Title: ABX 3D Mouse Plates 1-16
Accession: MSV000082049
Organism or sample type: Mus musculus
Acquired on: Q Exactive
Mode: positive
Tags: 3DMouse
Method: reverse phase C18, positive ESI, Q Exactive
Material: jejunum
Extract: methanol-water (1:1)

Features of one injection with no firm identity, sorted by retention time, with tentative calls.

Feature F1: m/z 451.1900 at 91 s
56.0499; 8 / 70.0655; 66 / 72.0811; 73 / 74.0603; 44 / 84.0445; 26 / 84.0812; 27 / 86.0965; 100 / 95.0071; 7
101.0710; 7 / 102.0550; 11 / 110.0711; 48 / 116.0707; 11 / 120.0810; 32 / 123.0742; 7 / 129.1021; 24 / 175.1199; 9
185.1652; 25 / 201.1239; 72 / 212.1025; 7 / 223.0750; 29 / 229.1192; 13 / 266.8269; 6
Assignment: Small ions: 110.0711 C5H8N3+, 86.0965 C5H12N+, 74.0603 C3H8NO+, 72.0811 C4H10N+, 70.0655 C4H8N+. Commonly read as 110.0711 (histidine immonium), 86.0965 (leucine or isoleucine immonium), 70.0655 (proline immonium), though other structures fit.

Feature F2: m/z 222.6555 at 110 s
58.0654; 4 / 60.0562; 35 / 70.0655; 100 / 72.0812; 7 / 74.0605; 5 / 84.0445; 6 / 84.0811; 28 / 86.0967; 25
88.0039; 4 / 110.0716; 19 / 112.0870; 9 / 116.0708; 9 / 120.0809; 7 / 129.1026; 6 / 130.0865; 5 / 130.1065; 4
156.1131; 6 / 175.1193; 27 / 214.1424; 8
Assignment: Unknown.

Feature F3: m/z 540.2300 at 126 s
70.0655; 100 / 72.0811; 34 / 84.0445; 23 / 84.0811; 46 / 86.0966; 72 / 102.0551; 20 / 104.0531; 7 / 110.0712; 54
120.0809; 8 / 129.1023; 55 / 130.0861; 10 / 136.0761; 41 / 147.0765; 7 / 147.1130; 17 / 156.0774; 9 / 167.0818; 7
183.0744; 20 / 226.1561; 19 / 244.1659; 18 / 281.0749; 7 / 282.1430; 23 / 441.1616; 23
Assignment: Tentative composition C21H35N5NaO10+. Another ion of the same compound would help confirm this.

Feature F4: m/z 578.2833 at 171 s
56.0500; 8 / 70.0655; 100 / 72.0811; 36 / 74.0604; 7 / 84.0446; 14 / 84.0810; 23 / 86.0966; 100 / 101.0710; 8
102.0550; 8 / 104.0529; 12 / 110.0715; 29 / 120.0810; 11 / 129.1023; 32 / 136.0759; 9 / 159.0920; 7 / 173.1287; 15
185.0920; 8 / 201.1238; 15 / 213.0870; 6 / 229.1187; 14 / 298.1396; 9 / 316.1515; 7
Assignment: Small ions: 110.0715 C5H8N3+, 86.0966 C5H12N+, 84.0810 C5H10N+, 72.0811 C4H10N+, 70.0655 C4H8N+. Commonly read as 110.0715 (histidine immonium), 86.0966 (leucine or isoleucine immonium), 84.0810 (lysine or pipecolate immonium), though other structures fit.

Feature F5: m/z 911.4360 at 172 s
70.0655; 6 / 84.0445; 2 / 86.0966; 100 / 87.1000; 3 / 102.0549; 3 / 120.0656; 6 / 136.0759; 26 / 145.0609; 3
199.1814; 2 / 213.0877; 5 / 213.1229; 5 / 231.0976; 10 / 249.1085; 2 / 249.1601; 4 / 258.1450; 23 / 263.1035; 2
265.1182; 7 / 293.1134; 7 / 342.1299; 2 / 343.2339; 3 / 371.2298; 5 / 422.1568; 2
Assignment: Small ions: 136.0759 C8H10NO+, 120.0656 C4H10NO3+, 86.0966 C5H12N+, 70.0655 C4H8N+. Commonly read as 136.0759 (tyrosine immonium), 86.0966 (leucine or isoleucine immonium), though other structures fit.

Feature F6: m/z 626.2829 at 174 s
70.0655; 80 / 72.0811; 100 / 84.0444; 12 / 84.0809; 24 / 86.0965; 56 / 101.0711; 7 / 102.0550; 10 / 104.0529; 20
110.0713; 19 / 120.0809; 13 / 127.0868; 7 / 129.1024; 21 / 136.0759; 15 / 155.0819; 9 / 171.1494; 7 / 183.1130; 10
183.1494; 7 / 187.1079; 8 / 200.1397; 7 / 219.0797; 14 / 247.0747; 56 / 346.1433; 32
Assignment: Small ions: 110.0713 C5H8N3+, 86.0965 C5H12N+, 84.0809 C5H10N+, 72.0811 C4H10N+, 70.0655 C4H8N+. Commonly read as 110.0713 (histidine immonium), 86.0965 (leucine or isoleucine immonium), 84.0809 (lysine or pipecolate immonium), though other structures fit. Candidate ion formulas, none certain: C34H41N3NaO7+ (score 0.26, explains 95%).

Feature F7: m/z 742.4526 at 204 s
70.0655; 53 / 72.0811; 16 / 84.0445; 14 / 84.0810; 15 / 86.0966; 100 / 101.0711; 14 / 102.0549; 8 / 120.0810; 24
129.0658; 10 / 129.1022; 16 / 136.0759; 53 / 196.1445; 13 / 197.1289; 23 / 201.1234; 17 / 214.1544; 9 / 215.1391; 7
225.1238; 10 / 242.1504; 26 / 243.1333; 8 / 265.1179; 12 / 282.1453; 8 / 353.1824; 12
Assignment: Small ions: 136.0759 C8H10NO+, 120.0810 C8H10N+, 86.0966 C5H12N+, 72.0811 C4H10N+, 70.0655 C4H8N+. Commonly read as 136.0759 (tyrosine immonium), 120.0810 (phenylalanine immonium), 86.0966 (leucine or isoleucine immonium), though other structures fit.

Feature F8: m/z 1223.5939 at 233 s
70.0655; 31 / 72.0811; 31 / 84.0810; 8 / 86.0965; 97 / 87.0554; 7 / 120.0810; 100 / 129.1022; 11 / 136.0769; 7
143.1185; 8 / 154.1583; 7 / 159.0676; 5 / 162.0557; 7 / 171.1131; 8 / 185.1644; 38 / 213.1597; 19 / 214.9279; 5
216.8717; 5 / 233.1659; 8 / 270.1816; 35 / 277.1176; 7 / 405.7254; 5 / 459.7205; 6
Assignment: Small ions: 120.0810 C8H10N+, 86.0965 C5H12N+, 84.0810 C5H10N+, 72.0811 C4H10N+, 70.0655 C4H8N+. Commonly read as 120.0810 (phenylalanine immonium), 86.0965 (leucine or isoleucine immonium), 70.0655 (proline immonium), though other structures fit.

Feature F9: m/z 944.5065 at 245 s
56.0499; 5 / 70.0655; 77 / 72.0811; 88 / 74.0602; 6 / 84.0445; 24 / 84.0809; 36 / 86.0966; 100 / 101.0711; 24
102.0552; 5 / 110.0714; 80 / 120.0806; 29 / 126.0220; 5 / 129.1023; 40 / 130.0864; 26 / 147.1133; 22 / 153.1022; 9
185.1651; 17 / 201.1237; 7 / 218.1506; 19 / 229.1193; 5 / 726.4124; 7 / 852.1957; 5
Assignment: Small ions: 110.0714 C5H8N3+, 86.0966 C5H12N+, 84.0809 C5H10N+, 72.0811 C4H10N+, 70.0655 C4H8N+. Commonly read as 110.0714 (histidine immonium), 86.0966 (leucine or isoleucine immonium), 84.0809 (lysine or pipecolate immonium), though other structures fit.

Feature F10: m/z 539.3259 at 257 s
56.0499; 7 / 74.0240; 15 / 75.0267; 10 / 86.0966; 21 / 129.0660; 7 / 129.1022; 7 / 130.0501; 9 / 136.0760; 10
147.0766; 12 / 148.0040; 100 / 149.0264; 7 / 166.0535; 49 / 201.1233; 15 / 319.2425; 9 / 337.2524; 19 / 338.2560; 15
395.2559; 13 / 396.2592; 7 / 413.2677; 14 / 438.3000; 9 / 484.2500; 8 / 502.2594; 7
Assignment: Small ions: 147.0766 C5H11N2O3+, 136.0760 C8H10NO+, 130.0501 C5H8NO3+, 86.0966 C5H12N+, 74.0240 C2H4NO2+. Commonly read as 86.0966 (leucine or isoleucine immonium), though other structures fit.

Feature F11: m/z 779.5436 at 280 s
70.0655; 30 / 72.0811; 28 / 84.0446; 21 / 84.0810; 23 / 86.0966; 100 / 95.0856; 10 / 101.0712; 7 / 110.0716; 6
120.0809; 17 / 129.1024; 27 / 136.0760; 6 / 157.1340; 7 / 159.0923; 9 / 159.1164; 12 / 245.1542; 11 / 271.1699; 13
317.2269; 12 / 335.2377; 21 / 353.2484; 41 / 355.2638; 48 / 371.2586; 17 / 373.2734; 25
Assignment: Small ions: 86.0966 C5H12N+, 84.0810 C5H10N+, 84.0446 C4H6NO+, 72.0811 C4H10N+, 70.0655 C4H8N+. Commonly read as 86.0966 (leucine or isoleucine immonium), 84.0810 (lysine or pipecolate immonium), 84.0446 (glutamate or glutamine fragment), though other structures fit.

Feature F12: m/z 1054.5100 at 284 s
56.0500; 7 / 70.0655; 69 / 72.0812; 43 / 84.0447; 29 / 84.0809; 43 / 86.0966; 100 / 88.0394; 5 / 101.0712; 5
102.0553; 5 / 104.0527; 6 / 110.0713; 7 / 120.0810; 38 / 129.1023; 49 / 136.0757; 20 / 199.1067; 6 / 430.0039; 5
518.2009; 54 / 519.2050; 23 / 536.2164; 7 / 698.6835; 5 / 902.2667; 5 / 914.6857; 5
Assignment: Small ions: 120.0810 C8H10N+, 86.0966 C5H12N+, 84.0809 C5H10N+, 72.0812 C4H10N+, 70.0655 C4H8N+. Commonly read as 120.0810 (phenylalanine immonium), 86.0966 (leucine or isoleucine immonium), 84.0809 (lysine or pipecolate immonium), though other structures fit.

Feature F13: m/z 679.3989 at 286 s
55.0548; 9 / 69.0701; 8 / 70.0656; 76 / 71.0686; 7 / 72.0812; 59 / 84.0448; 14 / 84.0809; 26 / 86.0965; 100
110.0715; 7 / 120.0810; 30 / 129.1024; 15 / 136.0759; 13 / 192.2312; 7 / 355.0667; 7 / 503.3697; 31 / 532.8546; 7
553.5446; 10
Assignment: Small ions: 120.0810 C8H10N+, 86.0965 C5H12N+, 84.0809 C5H10N+, 72.0812 C4H10N+, 70.0656 C4H8N+. Commonly read as 120.0810 (phenylalanine immonium), 86.0965 (leucine or isoleucine immonium), 84.0809 (lysine or pipecolate immonium), though other structures fit.

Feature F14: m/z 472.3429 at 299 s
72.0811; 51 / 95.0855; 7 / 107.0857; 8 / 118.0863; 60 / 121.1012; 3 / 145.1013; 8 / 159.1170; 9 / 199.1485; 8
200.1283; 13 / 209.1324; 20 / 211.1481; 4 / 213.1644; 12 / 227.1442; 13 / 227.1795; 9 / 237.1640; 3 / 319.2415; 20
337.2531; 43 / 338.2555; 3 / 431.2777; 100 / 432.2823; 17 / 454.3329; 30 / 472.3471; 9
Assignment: Losses from the precursor: H2O to 454.3329. The ion is C29H46NO4+. Likely class: Steroids and steroid derivatives.

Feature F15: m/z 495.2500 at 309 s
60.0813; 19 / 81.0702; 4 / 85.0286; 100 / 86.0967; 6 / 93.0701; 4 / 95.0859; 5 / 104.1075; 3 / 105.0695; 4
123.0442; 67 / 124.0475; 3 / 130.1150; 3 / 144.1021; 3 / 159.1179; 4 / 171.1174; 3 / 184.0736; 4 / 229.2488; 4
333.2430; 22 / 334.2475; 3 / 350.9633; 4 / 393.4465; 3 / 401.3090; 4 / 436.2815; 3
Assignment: Small ions: 123.0442 C7H7O2+, 86.0967 C5H12N+, 85.0286 C4H5O2+, 60.0813 C3H10N+. Commonly read as 85.0286 (the acylcarnitine marker), though other structures fit. Candidate ion formulas, none certain: C28H35N2O6+ (score 0.20, explains 81%).

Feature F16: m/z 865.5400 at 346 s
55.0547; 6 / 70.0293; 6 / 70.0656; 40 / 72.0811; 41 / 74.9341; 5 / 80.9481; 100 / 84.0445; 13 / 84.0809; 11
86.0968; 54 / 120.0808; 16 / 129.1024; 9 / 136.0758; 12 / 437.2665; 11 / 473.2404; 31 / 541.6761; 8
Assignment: Small ions: 120.0808 C8H10N+, 86.0968 C5H12N+, 84.0445 C4H6NO+, 72.0811 C4H10N+, 70.0656 C4H8N+. Commonly read as 120.0808 (phenylalanine immonium), 86.0968 (leucine or isoleucine immonium), 70.0656 (proline immonium), though other structures fit.

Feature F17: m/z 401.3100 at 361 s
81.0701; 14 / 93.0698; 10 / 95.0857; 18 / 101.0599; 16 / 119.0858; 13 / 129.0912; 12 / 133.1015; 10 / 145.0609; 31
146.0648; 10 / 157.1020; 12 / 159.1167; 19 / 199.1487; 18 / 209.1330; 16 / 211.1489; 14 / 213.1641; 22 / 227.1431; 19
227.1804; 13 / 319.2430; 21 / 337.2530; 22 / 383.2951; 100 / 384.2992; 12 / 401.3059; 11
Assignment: Small ions: 159.1167 C12H15+, 145.0609 C5H9N2O3+, 101.0599 C5H9O2+, 95.0857 C7H11+, 81.0701 C6H9+.

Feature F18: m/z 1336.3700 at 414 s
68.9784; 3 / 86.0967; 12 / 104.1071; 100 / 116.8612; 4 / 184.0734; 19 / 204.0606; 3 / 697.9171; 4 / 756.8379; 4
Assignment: Small ions: 104.1071 C5H14NO+, 86.0967 C5H12N+. Commonly read as 104.1071 (choline), though other structures fit.

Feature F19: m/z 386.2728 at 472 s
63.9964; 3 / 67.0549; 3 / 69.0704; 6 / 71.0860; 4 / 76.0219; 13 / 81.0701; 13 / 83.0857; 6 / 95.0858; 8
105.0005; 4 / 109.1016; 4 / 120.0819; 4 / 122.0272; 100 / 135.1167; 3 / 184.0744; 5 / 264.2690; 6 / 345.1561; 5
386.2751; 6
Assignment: Fragments: 122.0272 C3H8NO2S+, 95.0858 C7H11+, 81.0701 C6H9+, 76.0219 C2H6NS+. A weak lead: FA 18:1 amide of cysteine, C21H39NO3S, [M+H]+.
